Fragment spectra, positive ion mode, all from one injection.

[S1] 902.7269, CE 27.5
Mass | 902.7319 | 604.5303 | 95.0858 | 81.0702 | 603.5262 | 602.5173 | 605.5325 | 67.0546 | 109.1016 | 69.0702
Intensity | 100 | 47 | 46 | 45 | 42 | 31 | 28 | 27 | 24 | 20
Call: Ion formula probably C57H98NaO6+. Likely class: Glycerolipids. What was isolated is the M+1 isotope of that ion. (p = 0.83). tR 20.4 min.

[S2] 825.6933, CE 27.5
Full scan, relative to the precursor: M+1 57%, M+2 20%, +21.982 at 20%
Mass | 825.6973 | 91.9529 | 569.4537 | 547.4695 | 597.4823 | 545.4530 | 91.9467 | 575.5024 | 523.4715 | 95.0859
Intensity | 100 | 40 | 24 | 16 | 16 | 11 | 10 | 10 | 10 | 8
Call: Composition C51H94NaO6+; not identified further. (p = 0.92). tR 20.4 min.
Fragment ions: 825.6973 = C51H94NaO6+ precursor | 597.4823 = C37H66NaO4+ | 569.4537 = C35H62NaO4+ | 545.4530 = C33H62NaO4+ | 95.0859 = C7H11+

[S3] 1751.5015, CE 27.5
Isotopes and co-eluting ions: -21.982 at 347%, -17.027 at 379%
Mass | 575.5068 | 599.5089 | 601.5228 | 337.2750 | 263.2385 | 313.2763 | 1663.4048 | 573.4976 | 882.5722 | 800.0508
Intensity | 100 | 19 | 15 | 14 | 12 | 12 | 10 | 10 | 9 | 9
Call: Composition C112H200NO12+; not identified further. Another ion of the same compound would help confirm this. Much of the strong signal is not assigned to this ion. tR 20.4 min.

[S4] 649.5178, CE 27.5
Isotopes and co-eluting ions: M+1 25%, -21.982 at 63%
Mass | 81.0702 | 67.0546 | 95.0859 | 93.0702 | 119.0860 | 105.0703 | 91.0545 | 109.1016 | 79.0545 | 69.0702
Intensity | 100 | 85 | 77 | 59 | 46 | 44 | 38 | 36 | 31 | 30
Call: Ion C43H69O4+, likely [M+H-H2O]+ of C43H70O5; structure open. Likely class: Glycerolipids. (p = 0.86). tR 20.4 min.
Fragment ions: 119.0860 = C9H11+ | 109.1016 = C8H13+ | 105.0703 = C8H9+ | 95.0859 = C7H11+ | 93.0702 = C7H9+ | 91.0545 = C7H7+ | 81.0702 = C6H9+ | 79.0545 = C6H7+ | 69.0702 = C5H9+ | 67.0546 = C5H7+

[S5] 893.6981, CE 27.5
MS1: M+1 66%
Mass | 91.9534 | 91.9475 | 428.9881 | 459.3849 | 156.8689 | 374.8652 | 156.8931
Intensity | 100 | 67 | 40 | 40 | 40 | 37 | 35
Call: Ion formula probably C55H98KO6+. Another ion of the same compound would help confirm this. Much of the strong signal is not assigned to this ion. tR 20.4 min.

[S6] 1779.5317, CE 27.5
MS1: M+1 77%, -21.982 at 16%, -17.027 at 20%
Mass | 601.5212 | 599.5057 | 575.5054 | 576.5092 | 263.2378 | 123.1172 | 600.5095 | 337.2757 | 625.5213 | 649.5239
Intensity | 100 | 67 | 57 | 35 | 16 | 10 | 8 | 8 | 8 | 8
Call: Composition C114H204NO12+; not identified further. Another ion of the same compound would help confirm this. Much of the strong signal is not assigned to this ion. tR 20.4 min.

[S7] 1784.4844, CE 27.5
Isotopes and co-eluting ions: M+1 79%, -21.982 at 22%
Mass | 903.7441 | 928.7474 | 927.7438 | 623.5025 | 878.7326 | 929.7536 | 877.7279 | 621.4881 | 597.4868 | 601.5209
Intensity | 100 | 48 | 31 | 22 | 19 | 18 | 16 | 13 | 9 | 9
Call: Composition C114H200NaO12+; not identified further. Another ion of the same compound would help confirm this. Much of the strong signal is not assigned to this ion. tR 20.4 min.

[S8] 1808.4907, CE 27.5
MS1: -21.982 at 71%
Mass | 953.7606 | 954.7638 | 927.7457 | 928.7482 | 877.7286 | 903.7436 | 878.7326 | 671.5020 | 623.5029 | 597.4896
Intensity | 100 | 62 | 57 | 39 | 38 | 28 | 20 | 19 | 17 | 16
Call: Ion formula probably C116H200NaO12+. Another ion of the same compound would help confirm this. Much of the strong signal is not assigned to this ion. tR 20.4 min.

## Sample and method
Organism: Mus musculus
MS platform: Thermo Q Exactive Orbitrap
Medium: high-fat diet
Material: blood plasma
Treatment: vehicle
Sample metadata: sample source: Plasma; chromatography: Reversed phase; Thermo Acclaim C30 (150 x 2.1mm,3um); diet: HFD
Project: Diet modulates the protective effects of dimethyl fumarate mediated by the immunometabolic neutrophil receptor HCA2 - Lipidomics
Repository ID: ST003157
